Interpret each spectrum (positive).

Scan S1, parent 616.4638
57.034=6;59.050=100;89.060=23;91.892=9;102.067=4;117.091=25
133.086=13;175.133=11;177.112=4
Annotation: Likely PPG (10), CC(O)COC(C)COC(C)COC(C)COC(C)COC(C)COC(C)COC(C)COC(C)COC(C)CO (C30H62O11, [M+NH4]+). Likely class: Organooxygen compounds. RT 4.3 min.
Ranked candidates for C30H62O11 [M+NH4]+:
0.77 PPG (10), CC(O)COC(C)COC(C)COC(C)COC(C)COC(C)COC(C)COC(C)COC(C)COC(C)CO
0.06 CC(O)COC(C)COC(C)COC(C)COC(C)COCC(C)OCC(C)OCC(C)OCC(C)OCC(C)O
0.17 not listed
Peak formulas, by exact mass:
57.034 = C3H5O+
59.050 = C3H7O+
89.060 = C4H9O2+
117.091 = C6H13O2+
133.086 = C6H13O3+
175.133 = C9H19O3+
177.112 = C8H17O4+

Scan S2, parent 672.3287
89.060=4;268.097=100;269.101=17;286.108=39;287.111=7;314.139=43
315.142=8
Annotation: Candidate ion formulas, none certain: C38H46N3O8+ (100% of fragment height). RT 4.5 min.

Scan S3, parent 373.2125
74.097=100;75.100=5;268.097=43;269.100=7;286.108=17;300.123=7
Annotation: Candidate ion formulas, none certain: C21H29N2O4+ (54% of fragment height). Fragments with one fitting formula: 74.097 C4H12N+. RT 4.2 min.

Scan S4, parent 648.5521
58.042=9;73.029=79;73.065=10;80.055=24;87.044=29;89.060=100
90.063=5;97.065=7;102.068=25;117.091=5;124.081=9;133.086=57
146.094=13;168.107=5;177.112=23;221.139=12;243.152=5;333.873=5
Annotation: Fragments with one fitting formula: 133.086 C6H13O3+, 97.065 C6H9O+, 89.060 C4H9O2+, 87.044 C4H7O2+, 73.065 C4H9O+, 73.029 C3H5O2+. RT 4.3 min.

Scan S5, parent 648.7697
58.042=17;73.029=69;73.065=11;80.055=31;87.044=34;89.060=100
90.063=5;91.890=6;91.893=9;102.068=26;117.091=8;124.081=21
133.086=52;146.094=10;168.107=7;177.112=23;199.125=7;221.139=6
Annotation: Fragments with one fitting formula: 133.086 C6H13O3+, 117.091 C6H13O2+, 89.060 C4H9O2+, 87.044 C4H7O2+, 73.065 C4H9O+, 73.029 C3H5O2+. RT 4.3 min.

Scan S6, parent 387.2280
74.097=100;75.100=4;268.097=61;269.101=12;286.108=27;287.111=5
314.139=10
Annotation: Ion C22H31N2O4+, likely [M+H]+ of C22H30N2O4; structure open. RT 4.5 min.
Peak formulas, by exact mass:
74.097 = C4H12N+
286.108 = C16H16NO4+
314.139 = C18H20NO4+

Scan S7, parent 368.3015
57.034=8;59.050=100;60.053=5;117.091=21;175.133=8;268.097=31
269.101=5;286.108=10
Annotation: Ion C18H42NO6+, likely [M+NH4]+ of C18H38O6; structure open. Likely class: Organooxygen compounds. RT 4.2 min.
Ranked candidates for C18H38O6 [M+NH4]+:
0.19 CCCOC(C)COC(C)COC(C)COC(C)COC(C)CO
0.14 CC(O)COC(C)COC(C)COC(C)COC(C)COC(C)C (in silico)
0.06 CC(C)OC(C)COC(C)COC(C)COC(C)COC(C)CO
0.06 CCCOCC(C)OCC(C)OCC(C)OCC(C)OCC(C)O
0.55 not listed
Peak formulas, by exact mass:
57.034 = C3H5O+
59.050 = C3H7O+
117.091 = C6H13O2+
175.133 = C9H19O3+

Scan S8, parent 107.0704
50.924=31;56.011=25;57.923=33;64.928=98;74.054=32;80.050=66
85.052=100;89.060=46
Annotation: Ion C4H11O3+, likely [M+H]+ of C4H10O3; structure open. Some main peaks are unassigned, so the spectrum may be mixed. RT 4.4 min.

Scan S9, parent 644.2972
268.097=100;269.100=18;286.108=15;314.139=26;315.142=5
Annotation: [2M+NH4]+ of C18H19NO4; best candidate, uncertain: Coumarin 314, CCOC(=O)c1cc2cc3c4c(c2oc1=O)CCCN4CCC3. This ion alone may not settle the call. RT 4.5 min.
Peak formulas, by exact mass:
268.097 = C16H14NO3+
286.108 = C16H16NO4+
314.139 = C18H20NO4+

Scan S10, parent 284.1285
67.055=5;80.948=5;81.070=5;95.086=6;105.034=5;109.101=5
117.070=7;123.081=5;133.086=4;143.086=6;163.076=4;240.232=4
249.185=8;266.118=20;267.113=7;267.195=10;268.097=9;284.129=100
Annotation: Ion formula probably C17H18NO3+. RT 4.3 min.
Peak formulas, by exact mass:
67.055 = C5H7+
81.070 = C6H9+
95.086 = C7H11+
105.034 = C7H5O+
109.101 = C8H13+
117.070 = C9H9+
123.081 = C8H11O+
143.086 = C11H11+
163.076 = C10H11O2+
266.118 = C17H16NO2+
268.097 = C16H14NO3+
284.129 = C17H18NO3+ (precursor)

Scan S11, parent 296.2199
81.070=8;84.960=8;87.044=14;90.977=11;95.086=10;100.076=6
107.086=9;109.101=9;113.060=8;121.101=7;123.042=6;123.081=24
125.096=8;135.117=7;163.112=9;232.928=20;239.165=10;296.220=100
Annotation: Fragments with one fitting formula: 125.096 C8H13O+, 100.076 C5H10NO+, 95.086 C7H11+, 87.044 C4H7O2+, 81.070 C6H9+. RT 4.4 min.

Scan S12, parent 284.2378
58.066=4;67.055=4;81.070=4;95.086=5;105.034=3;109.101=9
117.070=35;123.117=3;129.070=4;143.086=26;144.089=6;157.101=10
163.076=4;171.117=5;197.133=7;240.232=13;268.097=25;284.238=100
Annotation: Ion C20H30N+, likely [M+H]+ of C20H29N; structure open. RT 4.2 min.
Ranked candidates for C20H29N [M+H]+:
0.28 CN(C)CCC=C1c2ccccc2CCC2CCCCC12
0.72 not listed
Peak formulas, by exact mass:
58.066 = C3H8N+
67.055 = C5H7+
81.070 = C6H9+
95.086 = C7H11+
109.101 = C8H13+
117.070 = C9H9+
123.117 = C9H15+
129.070 = C10H9+
143.086 = C11H11+
157.101 = C12H13+
171.117 = C13H15+
197.133 = C15H17+
284.238 = C20H30N+ (precursor)

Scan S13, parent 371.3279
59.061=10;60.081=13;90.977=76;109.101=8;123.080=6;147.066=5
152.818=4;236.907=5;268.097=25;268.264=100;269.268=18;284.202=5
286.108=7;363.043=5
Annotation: Ion formula C21H43N2O3+; adduct and structure open. Some main peaks are unassigned, so the spectrum may be mixed. RT 4.6 min.

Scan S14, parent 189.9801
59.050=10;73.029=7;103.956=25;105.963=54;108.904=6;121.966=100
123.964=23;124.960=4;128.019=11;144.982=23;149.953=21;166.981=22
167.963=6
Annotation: Likely inorganic or metal-containing ion. RT 4.4 min.

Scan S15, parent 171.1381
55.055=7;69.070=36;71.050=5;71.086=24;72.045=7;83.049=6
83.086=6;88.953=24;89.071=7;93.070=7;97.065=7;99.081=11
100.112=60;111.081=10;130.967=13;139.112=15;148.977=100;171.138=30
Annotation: Ion C10H19O2+, likely [M+H]+ of C10H18O2; structure open. Some main peaks are unassigned, so the spectrum may be mixed. RT 4.3 min.

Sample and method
Mass spectrometer: Q Exactive
Run type: pooled QC
Method: C18 positive mode DDA Q Exactive
Dataset: Maternal Infant Mouse Antibiotics
MassIVE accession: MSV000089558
